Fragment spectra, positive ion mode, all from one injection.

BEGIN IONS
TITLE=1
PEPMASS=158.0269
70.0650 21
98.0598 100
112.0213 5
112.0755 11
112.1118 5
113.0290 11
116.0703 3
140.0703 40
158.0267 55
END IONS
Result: Tentative composition C6H8NO2S+. (p = 0.66). Elutes at 128 s.
Ranked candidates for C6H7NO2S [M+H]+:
  Cc1ncsc1CC(=O)O (21%)
  not listed (79%)
Peak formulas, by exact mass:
  70.0650 = C4H8N+ (loss of C2O2S)
  98.0598 = C5H8NO+ (loss of COS)
  112.0213 = C5H6NS+ (loss of CH2O2)
  158.0267 = precursor

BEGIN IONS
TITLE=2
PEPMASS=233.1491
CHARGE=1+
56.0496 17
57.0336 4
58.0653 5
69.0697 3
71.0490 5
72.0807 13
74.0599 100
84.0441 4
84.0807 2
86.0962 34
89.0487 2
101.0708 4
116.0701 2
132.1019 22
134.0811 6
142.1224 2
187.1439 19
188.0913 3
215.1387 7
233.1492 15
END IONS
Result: Ion C10H21N2O4+, likely [M+H]+ of C10H20N2O4; structure open. Likely class: Carboxylic acids and derivatives. (p = 0.98). Elutes at 125 s.
Ranked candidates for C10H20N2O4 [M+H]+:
  Threonylleucine, CC(C)CC(NC(=O)C(N)C(C)O)C(=O)O (30%)
  Thr-Ile, CCC(C)C(NC(=O)C(N)C(C)O)C(=O)O (10%)
  not listed (60%)
Peak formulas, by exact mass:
  56.0496 = C3H6N+
  58.0653 = C3H8N+
  71.0490 = C4H7O+
  72.0807 = C4H10N+
  74.0599 = C3H8NO+
  86.0962 = C5H12N+
  132.1019 = C6H14NO2+
  134.0811 = C5H12NO3+ (loss of C5H9NO)
  187.1439 = C9H19N2O2+ (loss of CH2O2)
  215.1387 = C10H19N2O3+ (loss of H2O)
  233.1492 = precursor

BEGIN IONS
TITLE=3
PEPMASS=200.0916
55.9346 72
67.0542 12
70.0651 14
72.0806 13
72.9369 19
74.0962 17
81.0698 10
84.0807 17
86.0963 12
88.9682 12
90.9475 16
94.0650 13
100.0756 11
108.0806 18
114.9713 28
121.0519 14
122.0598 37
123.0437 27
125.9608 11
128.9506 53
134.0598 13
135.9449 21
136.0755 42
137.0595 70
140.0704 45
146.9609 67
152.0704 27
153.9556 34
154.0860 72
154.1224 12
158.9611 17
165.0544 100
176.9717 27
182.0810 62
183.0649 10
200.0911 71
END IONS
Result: Tentative composition C9H14NO4+. (p = 0.76). Elutes at 122 s.
Peak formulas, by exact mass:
  67.0542 = C5H7+
  70.0651 = C4H8N+
  72.0806 = C4H10N+
  81.0698 = C6H9+
  84.0807 = C5H10N+
  86.0963 = C5H12N+
  94.0650 = C6H8N+
  100.0756 = C5H10NO+
  108.0806 = C7H10N+ (loss of C2H4O4)
  121.0519 = C7H7NO+•
  122.0598 = C7H8NO+ (loss of C2H6O3)
  123.0437 = C7H7O2+ (loss of C2H7NO2)
  134.0598 = C8H8NO+ (loss of CH6O3)
  136.0755 = C8H10NO+ (loss of CH2O2 + H2O)
  137.0595 = C8H9O2+ (loss of CH5NO2)
  140.0704 = C7H10NO2+ (loss of C2H4O2)
  152.0704 = C8H10NO2+ (loss of CH4O2)
  154.0860 = C8H12NO2+ (loss of CH2O2)
  165.0544 = C9H9O3+ (loss of H2O + NH3)
  182.0810 = C9H12NO3+ (loss of H2O)
  183.0649 = C9H11O4+ (loss of NH3)
  200.0911 = precursor

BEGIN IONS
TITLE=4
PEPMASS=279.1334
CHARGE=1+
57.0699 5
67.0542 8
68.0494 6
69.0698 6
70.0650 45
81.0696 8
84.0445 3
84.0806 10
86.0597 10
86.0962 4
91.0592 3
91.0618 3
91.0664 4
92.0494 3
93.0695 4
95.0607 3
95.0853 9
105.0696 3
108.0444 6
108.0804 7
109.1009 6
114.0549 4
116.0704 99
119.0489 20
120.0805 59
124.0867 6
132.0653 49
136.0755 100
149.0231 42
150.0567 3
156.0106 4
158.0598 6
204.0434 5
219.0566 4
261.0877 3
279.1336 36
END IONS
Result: Likely tyrosyl-proline, NC(Cc1ccc(O)cc1)C(=O)N1CCCC1C(=O)O or a close isomer (C14H18N2O4, [M+H]+). Likely class: Carboxylic acids and derivatives. (p = 0.72). Elutes at 127 s.
Ranked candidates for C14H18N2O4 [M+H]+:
  tyrosyl-proline, NC(Cc1ccc(O)cc1)C(=O)N1CCCC1C(=O)O (32%)
  NC(Cc1ccccc1)C(=O)N1CC(O)CC1C(=O)O (12%)
  not listed (56%)
Peak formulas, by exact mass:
  57.0699 = C4H9+
  67.0542 = C5H7+
  68.0494 = C4H6N+
  69.0698 = C5H9+
  70.0650 = C4H8N+
  81.0696 = C6H9+
  84.0806 = C5H10N+
  86.0597 = C4H8NO+
  95.0853 = C7H11+
  108.0444 = C6H6NO+
  108.0804 = C7H10N+
  109.1009 = C8H13+
  116.0704 = C5H10NO2+
  119.0489 = C8H7O+
  120.0805 = C8H10N+
  132.0653 = C5H10NO3+
  136.0755 = C8H10NO+
  149.0231 = C8H5O3+
  158.0598 = C10H8NO+
  279.1336 = precursor

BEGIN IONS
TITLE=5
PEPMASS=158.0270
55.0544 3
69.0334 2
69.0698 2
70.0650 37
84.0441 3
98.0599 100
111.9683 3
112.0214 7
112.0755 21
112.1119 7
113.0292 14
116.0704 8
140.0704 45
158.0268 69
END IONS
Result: Tentative composition C6H8NO2S+. (p = 0.66). Elutes at 117 s.
Ranked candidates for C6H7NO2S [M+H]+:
  Cc1ncsc1CC(=O)O (21%)
  not listed (79%)
Peak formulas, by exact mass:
  70.0650 = C4H8N+ (loss of C2O2S)
  98.0599 = C5H8NO+ (loss of COS)
  112.0214 = C5H6NS+ (loss of CH2O2)
  158.0268 = precursor

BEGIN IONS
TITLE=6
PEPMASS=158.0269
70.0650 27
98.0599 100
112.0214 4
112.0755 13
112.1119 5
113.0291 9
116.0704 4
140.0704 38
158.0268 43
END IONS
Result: Tentative composition C6H8NO2S+. (p = 0.66). Elutes at 124 s.
Ranked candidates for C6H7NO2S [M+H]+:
  Cc1ncsc1CC(=O)O (21%)
  not listed (79%)
Peak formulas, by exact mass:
  70.0650 = C4H8N+ (loss of C2O2S)
  98.0599 = C5H8NO+ (loss of COS)
  112.0214 = C5H6NS+ (loss of CH2O2)
  158.0268 = precursor

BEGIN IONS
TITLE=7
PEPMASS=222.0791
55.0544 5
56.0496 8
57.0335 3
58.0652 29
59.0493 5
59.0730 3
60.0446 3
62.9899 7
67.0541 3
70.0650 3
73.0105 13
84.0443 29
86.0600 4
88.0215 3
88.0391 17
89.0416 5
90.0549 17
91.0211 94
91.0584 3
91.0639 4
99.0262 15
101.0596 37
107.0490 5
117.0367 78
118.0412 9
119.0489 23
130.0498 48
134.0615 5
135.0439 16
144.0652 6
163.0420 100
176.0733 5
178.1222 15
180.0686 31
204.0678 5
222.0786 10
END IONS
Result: [M+H]+ of C8H15NO4S, probably N-Acetyl-S- (3-hydroxypropyl)-cysteine, CC(=O)NC(CSCCCO)C(=O)O. Likely class: Carboxylic acids and derivatives. (p = 0.75). Elutes at 114 s.
Ranked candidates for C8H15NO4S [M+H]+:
  N-Acetyl-S- (3-hydroxypropyl)-cysteine, CC(=O)NC(CSCCCO)C(=O)O (75%)
  N-Acetyl-S-(2-hydroxypropyl)-cysteine, CC(=O)NC(CSCC(C)O)C(=O)O (4%)
  not listed (21%)
Peak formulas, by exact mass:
  55.0544 = C4H7+
  56.0496 = C3H6N+
  58.0652 = C3H8N+
  59.0493 = C3H7O+
  62.9899 = CH3OS+
  73.0105 = C3H5S+
  84.0443 = C4H6NO+
  86.0600 = C4H8NO+
  88.0391 = C3H6NO2+
  90.0549 = C3H8NO2+
  91.0211 = C3H7OS+
  99.0262 = C5H7S+
  101.0596 = C5H9O2+
  107.0490 = C7H7O+
  117.0367 = C5H9OS+
  119.0489 = C8H7O+
  130.0498 = C5H8NO3+ from *CC(NC(C)=O)C(=O)O
  135.0439 = C8H7O2+ (loss of H9NO2S)
  144.0652 = C6H10NO3+ (loss of C2H6OS)
  163.0420 = C6H11O3S+ from *C(CSCCCO)C(=O)O
  176.0733 = C7H14NO2S+ (loss of CH2O2)
  180.0686 = C6H14NO3S+ (loss of C2H2O)
  204.0678 = C8H14NO3S+ (loss of H2O)
  222.0786 = precursor

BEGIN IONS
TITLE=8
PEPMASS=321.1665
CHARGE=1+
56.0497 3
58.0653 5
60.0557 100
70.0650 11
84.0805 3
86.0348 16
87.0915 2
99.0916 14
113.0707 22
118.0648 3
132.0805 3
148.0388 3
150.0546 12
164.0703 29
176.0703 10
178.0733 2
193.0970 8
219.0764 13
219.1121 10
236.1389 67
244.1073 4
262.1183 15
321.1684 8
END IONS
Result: Tentative formulas, best first: C14H21N6O3+, score 0.52. Top candidate: [M+H]+ of C14H20N6O3. If C14H21N6O3+: peaks explained: 262.1183 C13H16N3O3+, 236.1389 C12H18N3O2+, 219.1121 C12H15N2O2+, 219.0764 C11H11N2O3+, 193.0970 C10H13N2O2+, 176.0703 C10H10NO2+, 164.0703 C9H10NO2+, 150.0546 C8H8NO2+, 113.0707 C5H9N2O+, 99.0916 C5H11N2+, 70.0650 C4H8N+, 58.0653 C3H8N+. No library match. Elutes at 117 s.

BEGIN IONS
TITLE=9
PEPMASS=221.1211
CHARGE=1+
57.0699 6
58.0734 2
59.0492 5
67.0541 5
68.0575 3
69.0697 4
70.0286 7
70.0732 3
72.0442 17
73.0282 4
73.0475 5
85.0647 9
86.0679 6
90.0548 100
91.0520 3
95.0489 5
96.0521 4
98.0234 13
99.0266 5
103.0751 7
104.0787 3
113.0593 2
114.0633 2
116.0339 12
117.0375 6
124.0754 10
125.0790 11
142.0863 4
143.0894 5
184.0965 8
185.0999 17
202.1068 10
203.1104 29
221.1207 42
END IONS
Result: [M+H]+ of C9H17NO5, probably pantothenic acid, CC(C)(CO)C(O)C(=O)NCCC(=O)O. The selected precursor is its M+1 isotope peak. (p = 0.81). Elutes at 128 s.

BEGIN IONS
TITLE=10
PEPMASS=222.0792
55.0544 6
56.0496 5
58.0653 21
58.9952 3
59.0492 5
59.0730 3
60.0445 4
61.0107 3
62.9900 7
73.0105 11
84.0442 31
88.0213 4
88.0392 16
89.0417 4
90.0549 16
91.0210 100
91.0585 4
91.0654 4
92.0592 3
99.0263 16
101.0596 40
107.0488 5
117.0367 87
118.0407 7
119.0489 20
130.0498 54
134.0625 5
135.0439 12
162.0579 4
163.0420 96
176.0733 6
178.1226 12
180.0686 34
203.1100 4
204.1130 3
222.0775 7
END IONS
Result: [M+H]+ of C8H15NO4S, probably N-Acetyl-S- (3-hydroxypropyl)-cysteine, CC(=O)NC(CSCCCO)C(=O)O. Likely class: Carboxylic acids and derivatives. (p = 0.75). Elutes at 118 s.
Ranked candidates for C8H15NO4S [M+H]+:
  N-Acetyl-S- (3-hydroxypropyl)-cysteine, CC(=O)NC(CSCCCO)C(=O)O (75%)
  N-Acetyl-S-(2-hydroxypropyl)-cysteine, CC(=O)NC(CSCC(C)O)C(=O)O (4%)
  not listed (21%)
Peak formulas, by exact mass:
  55.0544 = C4H7+
  56.0496 = C3H6N+
  58.0653 = C3H8N+
  59.0492 = C3H7O+
  60.0445 = C2H6NO+
  62.9900 = CH3OS+
  73.0105 = C3H5S+
  84.0442 = C4H6NO+
  88.0392 = C3H6NO2+
  90.0549 = C3H8NO2+
  91.0210 = C3H7OS+
  99.0263 = C5H7S+
  101.0596 = C5H9O2+
  107.0488 = C7H7O+
  117.0367 = C5H9OS+
  119.0489 = C8H7O+
  130.0498 = C5H8NO3+ from *CC(NC(C)=O)C(=O)O
  134.0625 = C5H12NOS+ (loss of C3H4O3)
  135.0439 = C8H7O2+ (loss of H9NO2S)
  162.0579 = C6H12NO2S+ (loss of C2H4O2)
  163.0420 = C6H11O3S+ from *C(CSCCCO)C(=O)O
  176.0733 = C7H14NO2S+ (loss of CH2O2)
  180.0686 = C6H14NO3S+ (loss of C2H2O)
  222.0775 = precursor

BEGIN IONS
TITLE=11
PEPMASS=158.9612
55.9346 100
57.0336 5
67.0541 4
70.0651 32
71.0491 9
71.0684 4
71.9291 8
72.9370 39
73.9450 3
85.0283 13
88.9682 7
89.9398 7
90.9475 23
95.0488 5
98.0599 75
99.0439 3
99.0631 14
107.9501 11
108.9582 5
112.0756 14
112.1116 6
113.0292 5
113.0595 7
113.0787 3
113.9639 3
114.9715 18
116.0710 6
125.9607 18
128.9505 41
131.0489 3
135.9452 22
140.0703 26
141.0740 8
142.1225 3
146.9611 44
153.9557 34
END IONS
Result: Reads as iron adduct ion (FeC3H5NO3+). (p = 0.97). Elutes at 118 s.

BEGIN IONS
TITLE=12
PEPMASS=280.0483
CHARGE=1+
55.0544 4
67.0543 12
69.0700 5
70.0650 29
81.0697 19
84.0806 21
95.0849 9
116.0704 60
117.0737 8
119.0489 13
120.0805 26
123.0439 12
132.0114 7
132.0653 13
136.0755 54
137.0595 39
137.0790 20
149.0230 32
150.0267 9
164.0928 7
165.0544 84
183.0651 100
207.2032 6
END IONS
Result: Fragments with one fitting formula: 136.0755 C8H10NO+, 132.0653 C5H10NO3+, 123.0439 C7H7O2+, 120.0805 C8H10N+, 116.0704 C5H10NO2+, 95.0849 C7H11+, 84.0806 C5H10N+, 81.0697 C6H9+, 70.0650 C4H8N+, 67.0543 C5H7+. Possible markers: 136.0755 (tyrosine immonium), 120.0805 (phenylalanine immonium), 84.0806 (lysine or pipecolate immonium). Tentative formulas, best first: C9H14NO7S+, score 0.21. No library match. Elutes at 119 s.

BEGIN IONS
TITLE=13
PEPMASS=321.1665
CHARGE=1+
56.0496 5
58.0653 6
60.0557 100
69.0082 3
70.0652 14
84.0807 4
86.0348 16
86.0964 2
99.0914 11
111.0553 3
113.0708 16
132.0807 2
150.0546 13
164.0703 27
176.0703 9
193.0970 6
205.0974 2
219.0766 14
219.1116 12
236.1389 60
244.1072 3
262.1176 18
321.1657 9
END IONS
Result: Tentative formulas, best first: C14H21N6O3+, score 0.51. Top candidate: [M+H]+ of C14H20N6O3. If C14H21N6O3+: assigned ions: 262.1176 C13H16N3O3+, 236.1389 C12H18N3O2+, 219.1116 C12H15N2O2+, 219.0766 C11H11N2O3+, 193.0970 C10H13N2O2+, 176.0703 C10H10NO2+, 164.0703 C9H10NO2+, 150.0546 C8H8NO2+, 113.0708 C5H9N2O+, 99.0914 C5H11N2+, 70.0652 C4H8N+, 58.0653 C3H8N+, 56.0496 C3H6N+. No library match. Elutes at 121 s.

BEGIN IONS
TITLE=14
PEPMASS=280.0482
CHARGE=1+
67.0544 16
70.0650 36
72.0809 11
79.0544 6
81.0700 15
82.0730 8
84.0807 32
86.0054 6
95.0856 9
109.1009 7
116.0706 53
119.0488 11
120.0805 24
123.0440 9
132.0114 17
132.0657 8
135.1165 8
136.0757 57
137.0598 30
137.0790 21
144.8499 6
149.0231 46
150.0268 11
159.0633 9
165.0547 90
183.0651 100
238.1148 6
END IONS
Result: Fragments with one fitting formula: 137.0598 C8H9O2+, 136.0757 C8H10NO+, 132.0657 C5H10NO3+, 123.0440 C7H7O2+, 120.0805 C8H10N+, 116.0706 C5H10NO2+, 95.0856 C7H11+, 84.0807 C5H10N+, 81.0700 C6H9+, 79.0544 C6H7+, 72.0809 C4H10N+, 70.0650 C4H8N+, 67.0544 C5H7+. Possible markers: 136.0757 (tyrosine immonium), 120.0805 (phenylalanine immonium), 84.0807 (lysine or pipecolate immonium). Tentative formulas, best first: C9H14NO7S+, score 0.40. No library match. Elutes at 115 s.

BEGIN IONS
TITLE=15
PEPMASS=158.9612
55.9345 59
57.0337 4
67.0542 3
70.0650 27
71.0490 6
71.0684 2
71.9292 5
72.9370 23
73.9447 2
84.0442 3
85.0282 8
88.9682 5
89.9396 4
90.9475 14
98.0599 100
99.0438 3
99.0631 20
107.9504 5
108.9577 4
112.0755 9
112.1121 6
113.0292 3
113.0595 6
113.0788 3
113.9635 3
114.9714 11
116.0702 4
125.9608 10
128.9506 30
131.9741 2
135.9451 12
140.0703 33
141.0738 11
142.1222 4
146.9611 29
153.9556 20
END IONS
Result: Reads as iron adduct ion (FeC3H5NO3+). (p = 0.96). Elutes at 125 s.

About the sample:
Species: Mus musculus
Mass spectrometer: Q Exactive
Genotype: heterozygous Baat knockout
Material: feces
Extract: 70% methanol
Dataset: BAAT knockout mouse metabolome
